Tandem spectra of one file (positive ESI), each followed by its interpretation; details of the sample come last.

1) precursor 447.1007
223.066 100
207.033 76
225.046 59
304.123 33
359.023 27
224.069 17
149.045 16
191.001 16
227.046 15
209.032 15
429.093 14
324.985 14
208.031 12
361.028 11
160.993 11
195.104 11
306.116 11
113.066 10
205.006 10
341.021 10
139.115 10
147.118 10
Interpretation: Reads as siloxane background ion. This scan alone may not settle the call. tR 313 s.

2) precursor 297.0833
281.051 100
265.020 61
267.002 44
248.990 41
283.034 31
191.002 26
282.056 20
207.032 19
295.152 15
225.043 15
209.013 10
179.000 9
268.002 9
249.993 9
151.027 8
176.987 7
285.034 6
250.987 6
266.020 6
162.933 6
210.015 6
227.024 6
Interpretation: Reads as siloxane background ion. This scan alone may not settle the call. tR 267 s.

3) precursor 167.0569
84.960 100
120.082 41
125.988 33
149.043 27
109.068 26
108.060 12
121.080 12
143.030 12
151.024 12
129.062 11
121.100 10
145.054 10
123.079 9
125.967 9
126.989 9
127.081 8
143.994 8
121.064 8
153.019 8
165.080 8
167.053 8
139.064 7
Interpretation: Best ion formula, uncertain: C6H7N4O2+. The call may need more than this one scan. Much of the strong signal is not assigned to this ion. tR 333 s.

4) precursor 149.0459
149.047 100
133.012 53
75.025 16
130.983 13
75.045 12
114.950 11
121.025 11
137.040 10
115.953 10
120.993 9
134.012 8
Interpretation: Composition C6H13S2+; not identified further. This scan alone may not settle the call. tR 231 s.

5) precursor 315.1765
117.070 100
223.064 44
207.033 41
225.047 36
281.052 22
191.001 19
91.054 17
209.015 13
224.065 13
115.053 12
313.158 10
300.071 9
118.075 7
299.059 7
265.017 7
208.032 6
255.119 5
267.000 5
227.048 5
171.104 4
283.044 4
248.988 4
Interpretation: Reads as metal adduct ion. tR 356 s.

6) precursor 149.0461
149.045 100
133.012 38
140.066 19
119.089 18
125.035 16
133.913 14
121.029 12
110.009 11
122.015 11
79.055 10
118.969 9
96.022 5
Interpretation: Best ion formula, uncertain: C6H13S2+. This scan alone may not settle the call. Much of the strong signal is not assigned to this ion. tR 204 s.

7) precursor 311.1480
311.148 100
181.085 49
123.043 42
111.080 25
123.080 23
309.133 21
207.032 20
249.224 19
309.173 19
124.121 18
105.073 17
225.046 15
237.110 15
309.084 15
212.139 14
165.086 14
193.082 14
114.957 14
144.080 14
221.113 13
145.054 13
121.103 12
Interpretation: Best ion formula, uncertain: C14H24NaO6+. The call may need more than this one scan. tR 365 s.

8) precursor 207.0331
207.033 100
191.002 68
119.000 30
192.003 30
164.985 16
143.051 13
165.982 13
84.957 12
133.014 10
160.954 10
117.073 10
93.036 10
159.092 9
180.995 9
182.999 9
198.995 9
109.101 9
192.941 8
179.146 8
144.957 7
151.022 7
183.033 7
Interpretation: Formula: undetermined. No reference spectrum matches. tR 327 s.

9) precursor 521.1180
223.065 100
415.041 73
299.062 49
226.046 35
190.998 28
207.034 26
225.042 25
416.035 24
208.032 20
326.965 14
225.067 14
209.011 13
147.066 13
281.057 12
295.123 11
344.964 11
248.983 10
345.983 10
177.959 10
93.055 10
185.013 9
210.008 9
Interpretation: By mass alone: 93.055 C3H9O3+. Formula: undetermined. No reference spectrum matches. tR 359 s.

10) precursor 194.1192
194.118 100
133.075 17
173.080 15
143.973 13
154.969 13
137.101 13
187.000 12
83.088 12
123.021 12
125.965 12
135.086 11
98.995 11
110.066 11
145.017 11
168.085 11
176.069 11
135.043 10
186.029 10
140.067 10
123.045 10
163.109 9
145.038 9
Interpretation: Best ion formula, uncertain: C11H16NO2+. This scan alone may not settle the call. Much of the strong signal is not assigned to this ion. tR 285 s.

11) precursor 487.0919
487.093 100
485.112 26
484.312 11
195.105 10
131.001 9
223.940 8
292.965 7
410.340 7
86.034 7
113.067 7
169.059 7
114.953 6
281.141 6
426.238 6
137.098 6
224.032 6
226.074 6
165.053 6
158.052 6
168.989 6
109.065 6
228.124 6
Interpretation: By mass alone: 109.065 C7H9O+. Formula: undetermined. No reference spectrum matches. tR 321 s.

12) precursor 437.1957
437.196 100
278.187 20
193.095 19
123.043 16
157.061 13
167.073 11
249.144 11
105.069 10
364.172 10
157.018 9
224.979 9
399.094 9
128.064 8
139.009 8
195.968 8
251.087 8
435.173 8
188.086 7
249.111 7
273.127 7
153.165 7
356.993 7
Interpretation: Best ion formula, uncertain: C24H30NaO6+. Another ion of the same compound would help confirm this. tR 251 s.

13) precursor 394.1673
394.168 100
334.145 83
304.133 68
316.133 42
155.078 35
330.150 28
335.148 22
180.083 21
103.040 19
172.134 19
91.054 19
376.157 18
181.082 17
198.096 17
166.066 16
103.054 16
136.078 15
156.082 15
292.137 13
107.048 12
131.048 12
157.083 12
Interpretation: Best ion formula, uncertain: C23H24NO5+. This scan alone may not settle the call. tR 198 s.
Peak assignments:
- 394.168 C23H24NO5+ precursor
- 376.157 C23H22NO4+ (loss of H2O)
- 334.145 C21H20NO3+ (loss of C2H4O2)
- 330.150 C22H20NO2+ (loss of CH2O2 + H2O)
- 316.133 C21H18NO2+ (loss of C2H6O3)
- 166.066 C12H8N+
- 103.054 C8H7+
- 103.040 C4H7O3+
- 91.054 C7H7+

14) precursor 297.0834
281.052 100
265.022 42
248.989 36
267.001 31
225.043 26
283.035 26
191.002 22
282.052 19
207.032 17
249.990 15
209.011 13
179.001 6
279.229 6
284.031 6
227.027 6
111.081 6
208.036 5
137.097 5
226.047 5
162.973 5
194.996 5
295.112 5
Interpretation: Reads as siloxane background ion. This scan alone may not settle the call. tR 300 s.

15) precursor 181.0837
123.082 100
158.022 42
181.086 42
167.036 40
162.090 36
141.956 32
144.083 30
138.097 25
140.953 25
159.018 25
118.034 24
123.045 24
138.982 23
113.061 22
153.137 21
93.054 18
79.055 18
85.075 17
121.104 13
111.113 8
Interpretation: Best ion formula, uncertain: C8H14NaO3+. The call may need more than this one scan. tR 295 s.

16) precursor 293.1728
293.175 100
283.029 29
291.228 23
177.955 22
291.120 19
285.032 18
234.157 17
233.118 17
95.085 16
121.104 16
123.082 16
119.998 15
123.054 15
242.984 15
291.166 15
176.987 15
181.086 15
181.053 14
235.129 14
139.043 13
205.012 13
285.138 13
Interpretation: Best ion formula, uncertain: C15H26NaO4+. This scan alone may not settle the call. Much of the strong signal is not assigned to this ion. tR 337 s.

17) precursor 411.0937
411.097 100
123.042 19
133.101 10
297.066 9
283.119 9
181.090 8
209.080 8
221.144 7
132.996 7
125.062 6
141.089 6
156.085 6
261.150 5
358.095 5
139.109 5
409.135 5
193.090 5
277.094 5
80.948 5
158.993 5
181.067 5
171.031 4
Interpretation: Best ion formula, uncertain: C20H15F3N2NaO3+. Another ion of the same compound would help confirm this. tR 386 s.

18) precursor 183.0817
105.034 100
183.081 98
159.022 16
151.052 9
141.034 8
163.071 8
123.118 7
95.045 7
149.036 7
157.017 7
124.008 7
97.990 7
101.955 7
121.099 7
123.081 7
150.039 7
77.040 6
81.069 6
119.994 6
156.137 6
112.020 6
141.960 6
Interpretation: Tentatively Benzophenone, O=C(c1ccccc1)c1ccccc1 (C13H10O, [M+H]+). tR 243 s.
Peak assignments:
- 183.081 C13H11O+ precursor
- 105.034 C7H5O+ (loss of C6H6)
Structure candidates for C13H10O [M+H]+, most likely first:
- Benzophenone, O=C(c1ccccc1)c1ccccc1: 0.57
- something else: 0.43

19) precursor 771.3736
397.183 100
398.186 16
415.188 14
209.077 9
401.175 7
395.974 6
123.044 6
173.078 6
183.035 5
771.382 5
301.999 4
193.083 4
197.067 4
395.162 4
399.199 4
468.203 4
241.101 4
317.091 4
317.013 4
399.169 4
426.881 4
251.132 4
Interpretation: Best ion formula, uncertain: C44H60NaO6S2+. Another ion of the same compound would help confirm this. tR 256 s.
Peak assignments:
- 771.382 C44H60NaO6S2+ precursor
- 415.188 C25H28NaO4+
- 395.162 C25H24NaO3+
- 197.067 C7H17O2S2+
- 193.083 C9H14NaO3+
- 173.078 C6H14NaO4+
- 123.044 C7H7O2+

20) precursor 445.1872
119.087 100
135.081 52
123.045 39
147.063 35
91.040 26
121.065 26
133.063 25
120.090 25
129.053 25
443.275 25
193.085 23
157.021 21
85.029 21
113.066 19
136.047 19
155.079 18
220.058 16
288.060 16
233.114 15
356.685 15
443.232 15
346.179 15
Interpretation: Best ion formula, uncertain: C24H29O8+. Much of the strong signal is not assigned to this ion. tR 203 s.

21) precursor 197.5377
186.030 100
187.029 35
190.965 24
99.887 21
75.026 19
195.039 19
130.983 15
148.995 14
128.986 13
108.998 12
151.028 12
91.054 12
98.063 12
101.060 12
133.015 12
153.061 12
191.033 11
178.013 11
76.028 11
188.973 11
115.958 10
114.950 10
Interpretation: Formula: undetermined. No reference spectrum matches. tR 303 s.

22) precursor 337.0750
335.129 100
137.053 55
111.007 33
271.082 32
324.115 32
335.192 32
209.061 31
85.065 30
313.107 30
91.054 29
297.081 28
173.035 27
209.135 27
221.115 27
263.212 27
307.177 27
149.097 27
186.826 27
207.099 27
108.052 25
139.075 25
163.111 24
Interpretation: By mass alone: 149.097 C10H13O+, 91.054 C7H7+. Often a marker: 91.054 (benzyl or tropylium); isomers are possible. Formula: undetermined. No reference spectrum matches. tR 319 s.

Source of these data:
Species: Eggerthella lenta
MS platform: maXis
Preparation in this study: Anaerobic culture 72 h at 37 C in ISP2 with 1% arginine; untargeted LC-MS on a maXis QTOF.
Time: 72 h
Method: maXis
Setting: anaerobic, 37 C
Medium: ISP2 with 1% arginine
Strain: AN51LG
Dataset: UCSF E lenta cultures of 30 isolates
